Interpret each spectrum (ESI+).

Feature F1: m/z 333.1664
peakList = [(59.0497,24,"C3H7O+"),(67.0547,6,"C5H7+"),(79.0545,42,"C6H7+"),(86.0603,12),(93.0700,9,"C7H9+"),(95.0857,14,"C7H11+"),(97.0286,100,"C5H5O2+"),(99.0442,9,"C5H7O2+"),(107.0857,8,"C8H11+"),(109.1013,21,"C8H13+"),(115.0392,10,"C5H7O3+"),(119.0857,36,"C9H11+"),(128.0344,5),(137.0963,29,"C9H13O+ loss of C8H13NaO4"),(153.0914,15,"C9H13O2+ loss of C8H13NaO3"),(184.0971,33),(315.1963,5),(333.1656,6,"precursor")]
Assignment: Likely formula C17H26O5 ([M+Na]+, ion C17H26NaO5+). Another ion of the same compound would help confirm this. Confidence 0.78. Retention time: 3.3 min.

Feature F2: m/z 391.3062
peakList = [(55.0548,8,"C4H7+"),(57.0704,11,"C4H9+"),(59.0497,16,"C3H7O+"),(69.0339,100,"C4H5O+"),(81.0702,9,"C6H9+"),(83.0494,42,"C5H7O+"),(87.0443,29,"C4H7O2+"),(95.0857,9,"C7H11+"),(101.0599,49,"C5H9O2+"),(115.0755,8,"C6H11O2+"),(119.0705,12,"C5H11O3+"),(149.0236,40),(155.0706,10,"C8H11O3+"),(169.0862,9,"C9H13O3+"),(319.2632,17,"C21H35O2+ loss of H8O4"),(337.2741,15,"C21H37O3+ loss of 3 H2O"),(346.1550,13),(374.1499,26)]
Assignment: Likely formula C21H42O6 ([M+H]+, ion C21H43O6+). Class: Fatty Acyls. This scan alone may not settle the call. Confidence 0.79. Retention time: 3.3 min.

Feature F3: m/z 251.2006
peakList = [(67.0547,41,"C5H7+ loss of C11H20O2"),(71.0859,72,"C5H11+ loss of C11H16O2"),(81.0701,69,"C6H9+ loss of C10H18O2"),(93.0701,45,"C7H9+ loss of C9H18O2"),(95.0857,96,"C7H11+ loss of C9H16O2"),(99.0805,61,"C6H11O+ loss of C10H16O"),(107.0857,43,"C8H11+ loss of C8H16O2"),(109.1013,55,"C8H13+ loss of C8H14O2"),(121.1012,56,"C9H13+ loss of C7H14O2"),(135.1170,35,"C10H15+ loss of C6H12O2"),(173.1328,34,"C13H17+ loss of C3H10O2"),(187.1492,41,"C14H19+ loss of C2H8O2"),(191.1435,48,"C13H19O+ loss of C3H8O"),(205.1589,38,"C14H21O+ loss of C2H6O"),(219.0482,55),(233.1542,100),(234.0706,37),(251.2035,44,"precursor")]
Assignment: The ion is C16H27O2+. Confidence 1.00. Retention time: 3.2 min.

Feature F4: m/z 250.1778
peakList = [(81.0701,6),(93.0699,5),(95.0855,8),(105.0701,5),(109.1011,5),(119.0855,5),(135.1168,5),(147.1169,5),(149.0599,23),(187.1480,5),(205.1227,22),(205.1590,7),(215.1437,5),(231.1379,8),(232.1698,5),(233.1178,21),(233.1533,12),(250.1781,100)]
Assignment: The ion is C13H25NNaO2+. Another ion of the same compound would help confirm this. Retention time: 3.2 min.

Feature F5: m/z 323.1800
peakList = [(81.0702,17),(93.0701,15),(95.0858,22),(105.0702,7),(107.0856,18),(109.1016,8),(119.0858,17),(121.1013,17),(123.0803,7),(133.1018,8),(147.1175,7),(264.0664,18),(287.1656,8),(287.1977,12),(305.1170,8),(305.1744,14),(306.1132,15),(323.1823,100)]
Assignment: Low-mass fragments fit 147.1175 C11H15+, 133.1018 C10H13+, 121.1013 C9H13+, 119.0858 C9H11+, 109.1016 C8H13+, 107.0856 C8H11+, 105.0702 C8H9+, 95.0858 C7H11+, 93.0701 C7H9+, 81.0702 C6H9+. Retention time: 3.2 min.

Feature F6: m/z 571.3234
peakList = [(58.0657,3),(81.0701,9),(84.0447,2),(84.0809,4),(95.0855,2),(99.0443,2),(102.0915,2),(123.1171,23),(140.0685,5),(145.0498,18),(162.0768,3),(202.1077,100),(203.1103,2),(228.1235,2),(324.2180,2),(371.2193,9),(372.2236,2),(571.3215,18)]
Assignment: Low-mass fragments fit 123.1171 C9H15+, 81.0701 C6H9+. Retention time: 3.2 min.

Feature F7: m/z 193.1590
peakList = [(58.0657,30),(67.0547,7,"C5H7+ loss of C8H14O"),(81.0699,14,"C6H9+ loss of C7H12O"),(83.0495,7,"C5H7O+ loss of C8H14"),(93.0699,13,"C7H9+ loss of C6H12O"),(95.0857,22,"C7H11+ loss of C6H10O"),(105.0701,10,"C8H9+ loss of C5H12O"),(107.0854,12,"C8H11+ loss of C5H10O"),(109.1013,12,"C8H13+ loss of C5H8O"),(119.0856,20,"C9H11+ loss of C4H10O"),(121.1013,7,"C9H13+ loss of C4H8O"),(133.1017,15,"C10H13+ loss of C3H8O"),(135.0442,100),(135.1170,14,"C10H15+ loss of C3H6O"),(147.1173,8,"C11H15+ loss of C2H6O"),(149.1328,6,"C11H17+ loss of C2H4O"),(175.1484,42,"C13H19+ loss of H2O"),(193.1590,46,"precursor")]
Assignment: The ion is C13H21O+. Possibly formed in the source. Confidence 1.00. Retention time: 3.3 min.

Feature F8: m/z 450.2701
peakList = [(69.0339,98,"C4H5O+"),(81.0701,6,"C6H9+"),(83.0860,6,"C6H11+"),(87.0445,15,"C4H7O2+"),(93.0702,8,"C7H9+"),(95.0860,7,"C7H11+"),(97.1018,27,"C7H13+"),(107.0860,15,"C8H11+"),(119.0861,16,"C9H11+"),(123.1169,6,"C9H15+"),(125.0964,49,"C8H13O+"),(141.0556,14,"C7H9O3+"),(171.1023,15,"C9H15O3+"),(189.1122,47,"C9H17O4+"),(227.1275,100,"C12H19O4+"),(245.1385,63,"C12H21O5+"),(397.2254,17),(415.2329,56,"C21H35O8+ loss of H2O + NH3")]
Assignment: Best ion formula, uncertain: C21H40NO9+. Retention time: 3.2 min.

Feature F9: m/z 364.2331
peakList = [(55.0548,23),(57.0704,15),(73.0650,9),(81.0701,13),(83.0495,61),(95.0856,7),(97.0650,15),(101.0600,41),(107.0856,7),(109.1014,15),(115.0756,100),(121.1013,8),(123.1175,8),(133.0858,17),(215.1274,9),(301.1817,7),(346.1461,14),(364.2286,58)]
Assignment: Candidate ion formulas, none certain: C17H34NO7+ (score 0.70, explains 89%). If C17H34NO7+: assigned ions: 215.1274 C11H19O4+, 133.0858 C6H13O3+, 123.1175 C9H15+, 121.1013 C9H13+, 115.0756 C6H11O2+, 109.1014 C8H13+, 107.0856 C8H11+, 101.0600 C5H9O2+, 97.0650 C6H9O+, 95.0856 C7H11+, 83.0495 C5H7O+, 81.0701 C6H9+, 73.0650 C4H9O+, 57.0704 C4H9+, 55.0548 C4H7+. Retention time: 3.2 min.

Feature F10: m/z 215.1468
peakList = [(55.0548,2,"C4H7+ loss of C8H16OS"),(57.0704,2,"C4H9+ loss of C8H14OS"),(62.9903,2,"CH3OS+ loss of C11H20"),(67.0547,3,"C5H7+ loss of C7H16OS"),(69.0703,6,"C5H9+ loss of C7H14OS"),(77.0059,9,"C2H5OS+ loss of C10H18"),(81.0701,9,"C6H9+ loss of C6H14OS"),(83.0858,12,"C6H11+ loss of C6H12OS"),(91.0213,5,"C3H7OS+ loss of C9H16"),(95.0856,21,"C7H11+ loss of C5H12OS"),(97.1012,4,"C7H13+ loss of C5H10OS"),(105.0370,2,"C4H9OS+ loss of C8H14"),(109.1013,19,"C8H13+ loss of C4H10OS"),(121.1012,2,"C9H13+ loss of C3H10OS"),(123.1168,5,"C9H15+ loss of C3H8OS"),(161.1322,2,"C12H17+ loss of H6OS"),(165.1640,4,"C12H21+ loss of H2OS"),(215.1467,100,"precursor")]
Assignment: Best ion formula, uncertain: C12H23OS+. Confidence 0.65. Retention time: 3.3 min.

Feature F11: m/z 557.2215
peakList = [(57.9655,4),(74.0476,3),(95.0859,3),(121.0288,4,"C7H5O2+"),(195.0632,39,"C8H12NaO4+"),(197.0327,3),(213.0739,19,"C8H14NaO5+"),(281.0994,84,"C12H18NaO6+"),(299.1086,26,"C21H15O2+"),(329.1721,4,"C18H26NaO4+"),(343.3021,3),(347.2844,3),(367.1366,27,"C16H24NaO8+ loss of C8H14O5"),(385.1482,21),(453.1747,16),(471.1896,5),(538.4921,3),(557.2215,100,"precursor")]
Assignment: Likely CC(O)CC(=O)OC(C)CC(=O)OC(C)CC(=O)OC(C)CC(=O)OC(C)CC(=O)OC(C)CC(=O)O (C24H38O13, [M+Na]+). Class: Carboxylic acids and derivatives. Confidence 0.79. Retention time: 3.3 min.
Chance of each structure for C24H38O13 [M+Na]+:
- CC(O)CC(=O)OC(C)CC(=O)OC(C)CC(=O)OC(C)CC(=O)OC(C)CC(=O)OC(C)CC(=O)O: 79%
- something else: 21%

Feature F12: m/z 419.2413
peakList = [(59.0611,5),(81.0702,6,"C6H9+"),(95.0860,15,"C7H11+"),(97.0649,3),(101.0710,10),(119.0493,7,"C8H7O+"),(121.1013,4),(125.0961,11,"C8H13O+"),(189.0888,27,"C10H14NaO2+"),(189.1121,3),(215.1280,12,"C11H19O4+"),(227.1275,12,"C12H19O4+ loss of C10H17NaO2"),(245.1385,9,"C12H21O5+ loss of C10H15NaO"),(248.1391,18),(359.2200,100,"C20H32NaO4+ loss of C2H4O2"),(360.2227,9),(385.2234,9),(419.2422,52,"precursor")]
Assignment: Best ion formula, uncertain: C22H36NaO6+. Confidence 0.84. Retention time: 3.2 min.

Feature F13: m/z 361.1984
peakList = [(67.0549,6,"C5H7+"),(69.0339,100,"C4H5O+"),(71.0498,4,"C4H7O+"),(79.0549,5,"C6H7+"),(81.0702,9,"C6H9+"),(87.0447,7,"C4H7O2+"),(93.0703,6,"C7H9+"),(95.0857,12,"C7H11+"),(97.1015,5,"C7H13+"),(107.0862,4,"C8H11+"),(109.1018,6,"C8H13+"),(119.0860,5,"C9H11+"),(121.1016,6,"C9H13+"),(155.0705,31,"C8H11O3+"),(173.0815,5,"C8H13O4+ loss of C11H17NaO"),(259.1187,4),(345.1549,7),(361.1988,21,"precursor")]
Assignment: Best ion formula, uncertain: C19H30NaO5+. Confidence 0.68. Retention time: 3.3 min.

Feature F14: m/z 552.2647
peakList = [(69.0339,100,"C4H5O+"),(87.0442,8,"C4H7O2+"),(121.0286,11,"C7H5O2+"),(135.1170,9,"C10H15+"),(155.0707,40,"C8H11O3+"),(210.8060,6),(405.1238,9),(537.6781,7)]
Assignment: Likely CC(O)CC(=O)OC(C)CC(=O)OC(C)CC(=O)OC(C)CC(=O)OC(C)CC(=O)OC(C)CC(=O)O (C24H38O13, [M+NH4]+). Class: Carboxylic acids and derivatives. Confidence 0.76. Retention time: 3.3 min.
Chance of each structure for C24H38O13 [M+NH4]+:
- CC(O)CC(=O)OC(C)CC(=O)OC(C)CC(=O)OC(C)CC(=O)OC(C)CC(=O)OC(C)CC(=O)O: 76%
- something else: 24%

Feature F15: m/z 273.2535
peakList = [(67.0546,11,"C5H7+"),(69.0702,12,"C5H9+"),(71.0493,7,"C4H7O+"),(81.0701,19,"C6H9+ loss of C9H24N2O2"),(83.0858,16,"C6H11+ loss of C9H22N2O2"),(95.0856,47,"C7H11+ loss of C8H22N2O2"),(97.1012,16,"C7H13+ loss of C8H20N2O2"),(109.1014,35,"C8H13+ loss of C7H20N2O2"),(111.0806,11,"C7H11O+ loss of C8H22N2O"),(119.0858,11,"C9H11+ loss of C6H22N2O2"),(133.1011,12,"C10H13+ loss of C5H20N2O2"),(147.1165,7,"C11H15+ loss of C4H18N2O2"),(151.1481,9),(175.1484,57),(193.1590,42),(211.1696,22),(227.1445,11),(228.1962,100,"C13H26NO2+ loss of C2H7N")]
Assignment: Best ion formula, uncertain: C15H33N2O2+. This spectrum alone may not be enough to confirm it. Confidence 0.63. Retention time: 3.3 min.

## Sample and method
Source given for the study: environmental samples
MS platform: Q Exactive
Preparation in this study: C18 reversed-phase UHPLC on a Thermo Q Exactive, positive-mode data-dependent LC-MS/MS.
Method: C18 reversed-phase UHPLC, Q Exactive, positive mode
Title: EMP 500 Metabolomics
Repository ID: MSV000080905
